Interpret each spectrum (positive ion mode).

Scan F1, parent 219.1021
67.054,37 C5H7+ | 81.070,62 C6H9+ | 91.054,48 C7H7+ | 93.070,52 C7H9+ |
95.086,47 C7H11+ | 105.070,100 C8H9+ | 107.086,45 C8H11+ | 109.101,34 |
117.070,29 C9H9+ | 119.086,53 C9H11+ | 121.101,33 C9H13+ | 133.102,51 C10H13+ |
145.102,49 C11H13+ | 159.117,53
Annotation?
C13H15O3+; most likely C13H14O3 as [M+H]+. No structure assigned. Elutes at 492 s.

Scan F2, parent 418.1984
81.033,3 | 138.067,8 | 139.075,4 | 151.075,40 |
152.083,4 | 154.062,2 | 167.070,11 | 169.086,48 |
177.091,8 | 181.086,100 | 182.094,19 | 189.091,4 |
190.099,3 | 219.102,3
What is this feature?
Formula candidates: C19H33NO7P+ 0.39; C21H28N3O6+ 0.09. Fragments with one fitting formula: 169.086 C9H13O3+, 167.070 C9H11O3+, 151.075 C9H11O2+. Elutes at 484 s.

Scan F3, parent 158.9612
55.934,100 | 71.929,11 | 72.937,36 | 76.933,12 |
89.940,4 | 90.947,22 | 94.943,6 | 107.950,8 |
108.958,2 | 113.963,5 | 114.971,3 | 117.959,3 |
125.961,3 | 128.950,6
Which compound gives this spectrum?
Likely inorganic or metal-containing ion. Elutes at 489 s.

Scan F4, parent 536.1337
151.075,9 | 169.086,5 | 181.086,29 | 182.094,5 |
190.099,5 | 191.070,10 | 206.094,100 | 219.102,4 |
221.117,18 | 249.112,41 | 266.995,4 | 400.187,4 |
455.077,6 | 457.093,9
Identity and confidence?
Formula candidates: C31H22NO8+ 0.48; C23H26N3O10S+ 0.33. Fragments with one fitting formula: 169.086 C9H13O3+, 151.075 C9H11O2+. Elutes at 483 s.

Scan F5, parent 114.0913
55.018,16 C3H3O+ | 55.054,42 C4H7+ | 58.065,20 C3H8N+ | 67.054,13 C5H7+ |
68.049,13 C4H6N+ | 69.070,61 C5H9+ | 72.080,10 C4H10N+ | 72.937,98 |
79.054,75 C6H7+ | 86.060,8 C4H8NO+ | 90.947,54 | 96.080,29 C6H10N+ |
97.064,9 C6H9O+ | 114.091,100 C6H12NO+ precursor
Identity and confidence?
C6H12NO+; most likely C6H11NO as [M+H]+. No structure assigned. Elutes at 477 s.
Structure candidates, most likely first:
Caprolactam, OC1=NCCCCC1 as [M+H]+: 0.12
Aminocaproic acid, NCCCCCC(=O)O as [M+H-H2O]+: 0.04
Leucine, CC(C)CC(N)C(=O)O as [M+H-H2O]+: 0.04
3-iminohexan-2-one, CCCC(=N)C(C)=O as [M+H]+: 0.03
something else: 0.77

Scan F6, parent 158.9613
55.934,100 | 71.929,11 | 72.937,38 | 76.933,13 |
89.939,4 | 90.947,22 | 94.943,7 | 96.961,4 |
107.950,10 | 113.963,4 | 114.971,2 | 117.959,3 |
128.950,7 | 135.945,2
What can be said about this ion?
Likely inorganic or metal-containing ion. Elutes at 484 s.

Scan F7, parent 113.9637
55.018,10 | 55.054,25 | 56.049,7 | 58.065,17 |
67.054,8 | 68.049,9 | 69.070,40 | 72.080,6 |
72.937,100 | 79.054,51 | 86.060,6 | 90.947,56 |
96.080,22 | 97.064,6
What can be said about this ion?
Reads as iron adduct ion (FeC2H4NO+). This scan alone may not settle the call. Elutes at 484 s.

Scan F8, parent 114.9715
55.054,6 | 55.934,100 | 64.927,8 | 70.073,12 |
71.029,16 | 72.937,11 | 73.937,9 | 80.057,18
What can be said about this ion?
Reads as iron adduct ion (FeC2H5NO+). Elutes at 491 s.

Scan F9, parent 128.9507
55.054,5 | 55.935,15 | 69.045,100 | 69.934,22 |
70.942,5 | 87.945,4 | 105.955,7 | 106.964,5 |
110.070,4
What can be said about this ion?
Unknown. Elutes at 490 s.

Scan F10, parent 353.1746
121.064,29 C8H9O+ | 137.059,29 C8H9O2+ | 145.064,10 C10H9O+ | 146.072,18 C10H10O+• |
149.059,32 C9H9O2+ | 151.075,24 C9H11O2+ | 165.054,17 C9H9O3+ | 165.091,13 C10H13O2+ |
166.094,15 | 167.097,10 | 177.054,29 C10H9O3+ | 177.091,100 C11H13O2+ |
178.095,11 | 305.118,22
Best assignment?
Best ion formula, uncertain: C22H25O4+. Elutes at 484 s.

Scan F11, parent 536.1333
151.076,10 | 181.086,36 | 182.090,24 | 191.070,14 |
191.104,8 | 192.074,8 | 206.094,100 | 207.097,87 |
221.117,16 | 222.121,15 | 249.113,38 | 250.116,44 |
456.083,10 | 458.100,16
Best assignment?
Fragments with one fitting formula: 151.076 C9H11O2+. Elutes at 489 s.

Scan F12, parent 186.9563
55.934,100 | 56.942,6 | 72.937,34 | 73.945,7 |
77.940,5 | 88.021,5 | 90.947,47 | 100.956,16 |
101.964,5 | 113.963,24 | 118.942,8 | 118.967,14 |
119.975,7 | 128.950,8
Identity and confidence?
Likely inorganic or metal-containing ion. Elutes at 490 s.

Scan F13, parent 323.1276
131.049,84 C9H7O+ | 132.052,72 | 135.044,36 C8H7O2+ | 137.060,49 C8H9O2+ |
138.063,31 | 149.060,87 C9H9O2+ | 150.063,78 | 151.075,100 C9H11O2+ |
152.079,84 | 161.060,68 C10H9O2+ | 162.063,60 | 163.075,87 C10H11O2+ |
164.079,81 | 176.079,26
What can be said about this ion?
Best ion formula, uncertain: C20H19O4+. Elutes at 486 s.

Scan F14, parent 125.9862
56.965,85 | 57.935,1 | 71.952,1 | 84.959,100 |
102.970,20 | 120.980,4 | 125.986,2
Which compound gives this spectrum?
Reads as calcium adduct ion (CaC3H4NO2+). Elutes at 491 s.

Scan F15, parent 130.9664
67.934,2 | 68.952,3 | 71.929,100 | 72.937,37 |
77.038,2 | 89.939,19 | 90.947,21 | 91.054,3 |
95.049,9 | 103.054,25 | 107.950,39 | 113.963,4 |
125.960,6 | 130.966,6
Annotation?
Likely inorganic or metal-containing ion. Elutes at 488 s.

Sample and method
Organism: Piper nigrum
Run details: method: Orbitrap ID-X, LC-MS/MS
Project: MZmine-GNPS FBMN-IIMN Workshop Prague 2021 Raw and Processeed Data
